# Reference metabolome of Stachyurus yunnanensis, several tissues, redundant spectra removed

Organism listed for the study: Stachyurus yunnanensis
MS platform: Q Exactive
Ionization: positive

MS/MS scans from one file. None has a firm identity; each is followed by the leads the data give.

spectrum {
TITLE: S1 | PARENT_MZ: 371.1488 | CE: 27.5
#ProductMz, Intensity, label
371.149, 0.35, precursor
340.127, 0.11, 
339.122, 1.00, C20H19O5+ (CH4O lost)
296.104, 0.12, C18H16O4+•
293.116, 0.13, 
280.073, 0.11, C17H12O4+•
266.093, 0.12, C17H14O3+•
265.085, 0.18, C17H13O3+
252.078, 0.13, C16H12O3+•
249.091, 0.14, C17H13O2+
}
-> Ion C21H23O6+, likely [M+H]+ of C21H22O6; structure open.

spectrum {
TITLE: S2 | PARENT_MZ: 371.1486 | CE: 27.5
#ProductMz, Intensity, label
371.148, 0.40, precursor
353.138, 0.59, C21H21O5+ (H2O lost)
339.121, 0.32, 
321.111, 0.32, 
300.099, 0.33, C17H16O5+•
285.075, 0.31, C16H13O5+ (C5H10O lost)
247.096, 0.32, 
217.085, 0.66, C13H13O3+
167.070, 0.39, C9H11O3+
137.059, 1.00, C8H9O2+
}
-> Tentatively Medioresil, COc1cc(C2OCC3C(c4cc(OC)c(O)c(OC)c4)OCC23)ccc1O (C21H24O7, [M+H-H2O]+).
Structure candidates for C21H24O7 [M+H-H2O]+, most likely first: Medioresil, COc1cc(C2OCC3C(c4cc(OC)c(O)c(OC)c4)OCC23)ccc1O: 52% | other: 48%

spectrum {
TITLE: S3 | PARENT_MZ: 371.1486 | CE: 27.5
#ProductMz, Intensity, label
371.149, 0.29, precursor
353.138, 0.47, C21H21O5+ (H2O lost)
321.111, 0.28, 
300.099, 0.37, C17H16O5+•
285.075, 0.33, C16H13O5+ (C5H10O lost)
247.097, 0.26, C14H15O4+
217.086, 0.62, C13H13O3+
167.070, 0.38, C9H11O3+
156.057, 0.24, C11H8O+•
137.060, 1.00, C8H9O2+
}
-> Tentatively Medioresil, COc1cc(C2OCC3C(c4cc(OC)c(O)c(OC)c4)OCC23)ccc1O (C21H24O7, [M+H-H2O]+).
Structure candidates for C21H24O7 [M+H-H2O]+, most likely first: Medioresil, COc1cc(C2OCC3C(c4cc(OC)c(O)c(OC)c4)OCC23)ccc1O: 53% | other: 47%

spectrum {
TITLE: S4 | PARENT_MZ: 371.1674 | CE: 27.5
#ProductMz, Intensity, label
371.168, 1.00, precursor
353.157, 0.02, C16H26NaO7+ (H2O lost)
209.154, 0.01, C13H21O2+
203.053, 0.01, C6H12NaO6+
201.036, 0.01, C6H10NaO6+
129.055, 0.01, C6H9O3+
95.050, 0.02, C6H7O+
85.029, 0.01, C4H5O2+
79.054, 0.01, C6H7+
}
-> Best ion formula, uncertain: C16H28NaO8+.

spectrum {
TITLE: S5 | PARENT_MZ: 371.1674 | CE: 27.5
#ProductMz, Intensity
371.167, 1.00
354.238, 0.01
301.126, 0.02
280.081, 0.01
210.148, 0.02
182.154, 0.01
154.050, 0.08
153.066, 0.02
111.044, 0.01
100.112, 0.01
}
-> By mass alone: 153.066 C7H9N2O2+, 111.044 C6H7O2+, 100.112 C6H14N+. Tentative formulas, best first: C14H23N6O6+ (score 0.24, explains 85%). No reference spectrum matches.

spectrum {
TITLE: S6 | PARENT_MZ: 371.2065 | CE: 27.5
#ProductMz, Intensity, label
353.211, 0.13, 
215.143, 0.28, 
173.096, 0.12, C12H13O+
133.101, 0.08, C10H13+
123.081, 1.00, C8H11O+
121.065, 0.08, C8H9O+
109.065, 0.12, C7H9O+
105.070, 0.08, C8H9+
93.070, 0.12, C7H9+
91.055, 0.08, C7H7+
}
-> Ion C19H31O7+, likely [M+H]+ of C19H30O7; structure open.

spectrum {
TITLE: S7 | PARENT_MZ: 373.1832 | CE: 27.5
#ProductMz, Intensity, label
373.183, 1.00, precursor
315.141, 0.19, C13H24NaO7+ (C3H6O lost)
277.034, 0.03, 
203.053, 0.05, C6H12NaO6+
201.037, 0.13, C6H10NaO6+
195.135, 0.13, C10H20NaO2+
161.059, 0.05, C10H9O2+
133.065, 0.02, C9H9O+
97.065, 0.07, C6H9O+
85.029, 0.03, C4H5O2+
}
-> Best ion formula, uncertain: C16H30NaO8+.

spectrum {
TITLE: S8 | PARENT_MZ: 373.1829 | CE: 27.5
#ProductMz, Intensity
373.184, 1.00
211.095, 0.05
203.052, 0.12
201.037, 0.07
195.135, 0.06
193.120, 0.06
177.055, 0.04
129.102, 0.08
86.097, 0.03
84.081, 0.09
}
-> Precursor loses C6H12O6 to 193.120. By mass alone: 129.102 C6H13N2O+, 86.097 C5H12N+, 84.081 C5H10N+. Formula: undetermined. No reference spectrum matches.

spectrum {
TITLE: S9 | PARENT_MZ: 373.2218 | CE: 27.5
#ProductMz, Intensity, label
211.169, 0.51, C13H23O2+
193.159, 0.51, C13H21O+
175.148, 0.34, C13H19+
135.117, 0.80, C10H15+
133.101, 0.21, C10H13+
119.086, 0.43, C9H11+
109.101, 1.00, C8H13+
107.086, 0.24, C8H11+
95.086, 0.32, C7H11+
67.055, 0.22, C5H7+
}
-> Ion C19H33O7+, likely [M+H]+ of C19H32O7; structure open. Class: Fatty Acyls.
Structure candidates for C19H32O7 [M+H]+, most likely first: CC1=CC(=O)CC(C)(C)C1CCC(C)OC1OC(CO)C(O)C(O)C1O: 12% | other: 88%

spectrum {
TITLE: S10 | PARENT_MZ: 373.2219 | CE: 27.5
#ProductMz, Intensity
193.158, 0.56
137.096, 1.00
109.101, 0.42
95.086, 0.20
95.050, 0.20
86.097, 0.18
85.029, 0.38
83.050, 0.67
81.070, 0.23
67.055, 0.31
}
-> Precursor loses C6H12O6 to 193.158. By mass alone: 137.096 C9H13O+, 109.101 C8H13+, 95.086 C7H11+, 95.050 C6H7O+, 86.097 C5H12N+, 85.029 C4H5O2+, 83.050 C5H7O+, 81.070 C6H9+, 67.055 C5H7+. Formula: undetermined. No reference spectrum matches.

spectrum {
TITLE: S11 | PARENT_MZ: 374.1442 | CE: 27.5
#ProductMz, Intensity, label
145.050, 0.16, C6H9O4+
127.039, 0.30, C6H7O3+
109.029, 0.13, C6H5O2+
105.019, 0.26, C3H5O4+
97.029, 0.13, C5H5O2+
91.055, 1.00, C7H7+
87.008, 0.17, C3H3O3+
85.029, 0.42, C4H5O2+
81.034, 0.12, C5H5O+
69.034, 0.16, C4H5O+
}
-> [M+NH4]+ of C16H20O9; a weak lead is O=C(O)CC(=O)OCC1OC(OCc2ccccc2)C(O)C(O)C1O or something close to it.
Structure candidates for C16H20O9 [M+NH4]+, most likely first: O=C(O)CC(=O)OCC1OC(OCc2ccccc2)C(O)C(O)C1O: 56% | other: 44%

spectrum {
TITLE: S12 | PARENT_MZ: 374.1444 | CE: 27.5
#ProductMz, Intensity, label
231.050, 0.15, C9H11O7+
145.049, 0.24, C6H9O4+
127.039, 0.34, C6H7O3+
99.044, 0.10, C5H7O2+
97.029, 0.33, C5H5O2+
91.055, 1.00, C7H7+
87.008, 0.12, C3H3O3+
85.029, 0.18, C4H5O2+
81.034, 0.12, C5H5O+
69.034, 0.21, C4H5O+
}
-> [M+NH4]+ of C16H20O9; a weak lead is O=C(O)CC(=O)OCC1OC(OCc2ccccc2)C(O)C(O)C1O or something close to it. Class: Organooxygen compounds.
Structure candidates for C16H20O9 [M+NH4]+, most likely first: O=C(O)CC(=O)OCC1OC(OCc2ccccc2)C(O)C(O)C1O: 53% | other: 47%

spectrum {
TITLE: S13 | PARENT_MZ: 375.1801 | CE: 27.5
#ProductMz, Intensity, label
313.104, 0.05, 
285.110, 0.09, 
195.102, 0.07, C11H15O3+
193.086, 0.40, C11H13O3+
177.091, 1.00, C11H13O2+
167.070, 0.16, C9H11O3+
161.059, 0.08, C10H9O2+
151.075, 0.10, C9H11O2+
133.065, 0.10, C9H9O+
105.070, 0.11, C8H9+
}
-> Ion C21H27O6+, likely [M+H]+ of C21H26O6; structure open.
Structure candidates for C21H26O6 [M+H]+, most likely first: Hexahydrocurcumin, COc1cc(CCC(=O)CC(O)CCc2ccc(O)c(OC)c2)ccc1O: 5% | CC=Cc1cc(OC)c(O)c(C(CO)Cc2cc(OC)c(O)c(OC)c2)c1: 4% | COc1cc(C2Oc3c(OC)cc(CCCO)cc3C2C)cc(OC)c1O (in silico): 4% | other: 87%

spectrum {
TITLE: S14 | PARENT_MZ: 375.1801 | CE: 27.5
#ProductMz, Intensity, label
221.117, 0.05, C13H17O3+
195.102, 0.07, C11H15O3+
193.086, 0.38, C11H13O3+
177.091, 1.00, C11H13O2+
167.070, 0.14, C9H11O3+
161.060, 0.08, C10H9O2+
151.075, 0.11, C9H11O2+
133.065, 0.09, C9H9O+
105.070, 0.13, C8H9+
91.055, 0.06, C7H7+
}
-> Ion C21H27O6+, likely [M+H]+ of C21H26O6; structure open.
Structure candidates for C21H26O6 [M+H]+, most likely first: Hexahydrocurcumin, COc1cc(CCC(=O)CC(O)CCc2ccc(O)c(OC)c2)ccc1O: 5% | CC=Cc1cc(OC)c(O)c(C(CO)Cc2cc(OC)c(O)c(OC)c2)c1: 4% | COc1cc(C2Oc3c(OC)cc(CCCO)cc3C2C)cc(OC)c1O (in silico): 4% | other: 87%

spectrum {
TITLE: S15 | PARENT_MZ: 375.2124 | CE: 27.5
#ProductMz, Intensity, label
245.149, 0.14, C11H21N2O4+
227.139, 0.20, C11H19N2O3+
201.123, 1.00, C9H17N2O3+
184.097, 0.55, C9H14NO3+
142.050, 0.32, C6H8NO3+
130.050, 0.66, C5H8NO3+
114.055, 0.28, C5H8NO2+
98.097, 0.14, C6H12N+
84.045, 0.45, C4H6NO+
69.034, 0.19, C4H5O+
}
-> Best ion formula, uncertain: C17H31N2O7+.

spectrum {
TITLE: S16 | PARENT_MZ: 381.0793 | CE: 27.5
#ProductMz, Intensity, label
381.079, 1.00, precursor
219.027, 0.03, C9H8NaO5+
201.173, 0.01, 
201.016, 0.04, C9H6NaO4+
192.244, 0.01, 
114.894, 0.01, 
112.896, 0.01, 
86.953, 0.01, 
56.925, 0.01, 
54.004, 0.01, 
}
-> Best ion formula, uncertain: C15H18NaO10+.

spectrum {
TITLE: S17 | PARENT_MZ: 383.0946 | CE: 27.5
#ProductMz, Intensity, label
383.094, 1.00, precursor
221.042, 0.10, C9H10NaO5+
185.042, 0.18, C6H10NaO5+
}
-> Ion C15H20NaO10+, likely [M+Na]+ of C15H20O10; structure open.
Structure candidates for C15H20O10 [M+Na]+, most likely first: Benzoic acid + 1O, 2MeO, O-Hex, COc1cc(C(=O)OC2OC(CO)C(O)C(O)C2O)cc(OC)c1O: 27% | Glucosyringic acid, COc1cc(C(=O)O)cc(OC)c1OC1OC(CO)C(O)C(O)C1O: 9% | COc1cc(C(=O)OC2OC(CO)C(O)C(O)C2O)cc(O)c1OC: 8% | other: 56%

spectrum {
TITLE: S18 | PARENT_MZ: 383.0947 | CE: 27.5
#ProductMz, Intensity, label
383.092, 0.80, precursor
221.042, 0.55, C9H10NaO5+
185.042, 1.00, C6H10NaO5+
}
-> Likely Benzoic acid + 1O, 2MeO, O-Hex, COc1cc(C(=O)OC2OC(CO)C(O)C(O)C2O)cc(OC)c1O or a close isomer (C15H20O10, [M+Na]+).
Structure candidates for C15H20O10 [M+Na]+, most likely first: Benzoic acid + 1O, 2MeO, O-Hex, COc1cc(C(=O)OC2OC(CO)C(O)C(O)C2O)cc(OC)c1O: 13% | Glucosyringic acid, COc1cc(C(=O)O)cc(OC)c1OC1OC(CO)C(O)C(O)C1O: 4% | other: 83%

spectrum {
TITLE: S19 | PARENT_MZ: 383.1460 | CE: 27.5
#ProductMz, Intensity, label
383.146, 1.00, precursor
365.135, 0.02, C20H22NaO5+ (H2O lost)
353.135, 0.04, C19H22NaO5+ (CH2O lost)
353.099, 0.01, C18H18NaO6+ (C2H6 lost)
180.910, 0.01, 
129.009, 0.01, 
}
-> Ion C20H24NaO6+, likely [M+Na]+ of C20H24O6; structure open.

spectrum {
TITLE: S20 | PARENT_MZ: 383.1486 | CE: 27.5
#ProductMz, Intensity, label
383.149, 1.00, precursor
365.138, 0.73, C22H21O5+ (H2O lost)
337.107, 0.17, C20H17O5+ (C2H6O lost)
333.112, 0.77, C21H17O4+ (CH6O2 lost)
318.088, 0.39, C20H14O4+•
305.081, 0.22, C19H13O4+ (C3H10O2 lost)
290.094, 0.16, C19H14O3+•
290.057, 0.16, 
289.049, 0.20, 
273.091, 0.21, C19H13O2+
}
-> Ion C22H23O6+, likely [M+H]+ of C22H22O6; structure open.

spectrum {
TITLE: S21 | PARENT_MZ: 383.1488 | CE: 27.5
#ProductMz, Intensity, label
383.149, 0.86, precursor
365.138, 0.64, C22H21O5+ (H2O lost)
337.106, 0.15, 
333.111, 0.55, C21H17O4+ (CH6O2 lost)
318.088, 0.22, C20H14O4+•
305.080, 0.16, 
289.050, 0.16, 
177.055, 1.00, C10H9O3+
145.029, 0.33, C9H5O2+
117.034, 0.27, C8H5O+
}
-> Ion C22H23O6+, likely [M+H]+ of C22H22O6; structure open.
Structure candidates for C22H22O6 [M+H]+, most likely first: COc1cc(C=CC(=O)C=C(O)C=Cc2ccc(OC)c(OC)c2)ccc1O: 7% | CCOc1cc(C=CC(=O)CC(=O)C=Cc2ccc(O)c(OC)c2)ccc1O: 5% | other: 88%

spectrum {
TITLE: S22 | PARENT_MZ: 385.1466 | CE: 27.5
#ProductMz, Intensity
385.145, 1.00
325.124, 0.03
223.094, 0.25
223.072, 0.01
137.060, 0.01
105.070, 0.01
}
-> Precursor loses C6H10O5 to 223.094. Tentative formulas, best first: C16H26NaO9+ (score 0.69, explains 75%). If right, neutral C16H26O9, [M+Na]+. Under C16H26NaO9+: main product ions: 223.094 C10H16NaO4+, 137.060 C8H9O2+, 105.070 C8H9+. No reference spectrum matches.

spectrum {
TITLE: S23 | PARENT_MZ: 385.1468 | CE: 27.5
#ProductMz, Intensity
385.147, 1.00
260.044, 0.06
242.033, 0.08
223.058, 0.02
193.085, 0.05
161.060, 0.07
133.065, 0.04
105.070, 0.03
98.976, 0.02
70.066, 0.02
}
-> By mass alone: 105.070 C8H9+. Formula: undetermined. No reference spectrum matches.

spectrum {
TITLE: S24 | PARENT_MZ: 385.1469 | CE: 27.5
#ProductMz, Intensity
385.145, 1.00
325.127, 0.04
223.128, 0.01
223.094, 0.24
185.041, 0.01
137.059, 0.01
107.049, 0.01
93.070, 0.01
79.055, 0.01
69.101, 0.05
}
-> Precursor loses C2H4O2 to 325.127, C6H10O5 to 223.094. Formula: undetermined. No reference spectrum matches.

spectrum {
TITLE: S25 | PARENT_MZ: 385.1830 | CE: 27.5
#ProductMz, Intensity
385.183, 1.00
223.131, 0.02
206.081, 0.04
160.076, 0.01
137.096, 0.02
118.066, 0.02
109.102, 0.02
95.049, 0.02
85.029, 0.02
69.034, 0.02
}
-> Precursor loses C6H10O5 to 223.131. By mass alone: 137.096 C9H13O+, 118.066 C8H8N+, 109.102 C8H13+, 95.049 C6H7O+, 85.029 C4H5O2+. Formula: undetermined. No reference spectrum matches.

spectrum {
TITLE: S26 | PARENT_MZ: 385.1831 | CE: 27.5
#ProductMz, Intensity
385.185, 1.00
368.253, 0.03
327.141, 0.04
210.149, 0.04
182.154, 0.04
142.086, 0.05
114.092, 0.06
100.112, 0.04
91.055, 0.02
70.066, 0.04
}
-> By mass alone: 142.086 C7H12NO2+, 114.092 C6H12NO+, 100.112 C6H14N+, 91.055 C7H7+. Formula: undetermined. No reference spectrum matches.

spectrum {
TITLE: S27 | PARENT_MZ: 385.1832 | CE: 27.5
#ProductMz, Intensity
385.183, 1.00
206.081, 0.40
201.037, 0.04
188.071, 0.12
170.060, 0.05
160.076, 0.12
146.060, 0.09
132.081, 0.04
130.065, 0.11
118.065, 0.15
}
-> By mass alone: 132.081 C9H10N+, 130.065 C9H8N+, 118.065 C8H8N+. Formula: undetermined. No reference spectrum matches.

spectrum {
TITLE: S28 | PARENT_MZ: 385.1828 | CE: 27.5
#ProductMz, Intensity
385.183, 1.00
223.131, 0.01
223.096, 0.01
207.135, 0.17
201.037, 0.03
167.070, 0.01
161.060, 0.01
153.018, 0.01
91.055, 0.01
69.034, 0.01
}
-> Tentative formulas, best first: C17H30NaO8+ (score 0.53, explains 71%). If right, neutral C17H30O8, [M+Na]+. Under C17H30NaO8+: assigned ions: 223.131 C11H20NaO3+, 207.135 C11H20NaO2+, 201.037 C6H10NaO6+, 167.070 C9H11O3+, 161.060 C10H9O2+, 153.018 C7H5O4+, 91.055 C7H7+, 69.034 C4H5O+. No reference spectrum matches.

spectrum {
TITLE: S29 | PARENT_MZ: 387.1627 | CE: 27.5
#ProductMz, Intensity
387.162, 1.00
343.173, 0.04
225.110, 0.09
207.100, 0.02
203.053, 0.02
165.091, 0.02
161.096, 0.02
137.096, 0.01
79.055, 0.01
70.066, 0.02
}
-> Precursor loses CO2 to 343.173, C6H10O5 to 225.110, C6H12O6 to 207.100. By mass alone: 137.096 C9H13O+, 79.055 C6H7+, 70.066 C4H8N+. Formula: undetermined. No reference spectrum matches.

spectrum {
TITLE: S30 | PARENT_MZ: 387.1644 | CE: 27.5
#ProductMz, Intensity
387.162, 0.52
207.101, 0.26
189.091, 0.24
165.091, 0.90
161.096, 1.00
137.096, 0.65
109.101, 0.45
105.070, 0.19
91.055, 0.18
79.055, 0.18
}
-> Precursor loses C6H12O6 to 207.101. Tentative formulas, best first: C18H27O9+ (score 0.82, explains 100%). If right, neutral C18H26O9, [M+H]+. Under C18H27O9+: fragments: 207.101 C12H15O3+, 189.091 C12H13O2+, 165.091 C10H13O2+, 161.096 C11H13O+, 137.096 C9H13O+, 109.101 C8H13+, 105.070 C8H9+, 91.055 C7H7+, 79.055 C6H7+. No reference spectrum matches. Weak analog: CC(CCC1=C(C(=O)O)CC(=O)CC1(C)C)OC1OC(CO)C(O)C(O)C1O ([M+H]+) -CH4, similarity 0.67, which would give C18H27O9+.

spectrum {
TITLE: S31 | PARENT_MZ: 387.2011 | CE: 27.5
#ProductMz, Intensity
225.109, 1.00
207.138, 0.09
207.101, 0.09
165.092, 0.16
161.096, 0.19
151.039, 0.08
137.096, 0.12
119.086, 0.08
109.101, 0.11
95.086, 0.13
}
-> By mass alone: 165.092 C10H13O2+, 137.096 C9H13O+, 119.086 C9H11+, 109.101 C8H13+, 95.086 C7H11+. Formula: undetermined. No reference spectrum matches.

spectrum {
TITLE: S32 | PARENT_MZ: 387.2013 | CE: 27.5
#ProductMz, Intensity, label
225.148, 0.07, C13H21O3+
207.137, 0.05, 
181.122, 0.07, C11H17O2+
137.060, 0.07, C8H9O2+
123.081, 1.00, C8H11O+
109.065, 0.08, C7H9O+
97.029, 0.05, C5H5O2+
95.086, 0.05, C7H11+
85.029, 0.11, C4H5O2+
69.034, 0.05, C4H5O+
}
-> Ion C19H31O8+, likely [M+H]+ of C19H30O8; structure open.

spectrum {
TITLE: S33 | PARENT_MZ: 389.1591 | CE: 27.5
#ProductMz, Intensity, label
389.159, 0.42, precursor
209.081, 0.54, C11H13O4+
181.049, 1.00, C9H9O4+
177.054, 0.37, C10H9O3+
175.075, 0.36, C11H11O2+
167.070, 0.22, C9H11O3+
137.060, 0.35, C8H9O2+
131.049, 0.18, C9H7O+
103.055, 0.17, C8H7+
55.019, 0.38, C3H3O+
}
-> Ion C21H25O7+, likely [M+H]+ of C21H24O7; structure open.
Structure candidates for C21H24O7 [M+H]+, most likely first: Medioresil, COc1cc(C2OCC3C(c4cc(OC)c(O)c(OC)c4)OCC23)ccc1O: 12% | COc1cc(CC2COCC2C(=O)c2cc(OC)c(O)c(OC)c2)ccc1O (in silico): 11% | other: 77%

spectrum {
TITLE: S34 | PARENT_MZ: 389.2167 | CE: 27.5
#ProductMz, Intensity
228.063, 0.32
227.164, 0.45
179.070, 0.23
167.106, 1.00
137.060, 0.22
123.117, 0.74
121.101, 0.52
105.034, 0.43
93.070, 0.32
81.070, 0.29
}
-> Precursor loses C6H10O5 to 227.164. By mass alone: 123.117 C9H15+, 121.101 C9H13+, 93.070 C7H9+, 81.070 C6H9+. Formula: undetermined. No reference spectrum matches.
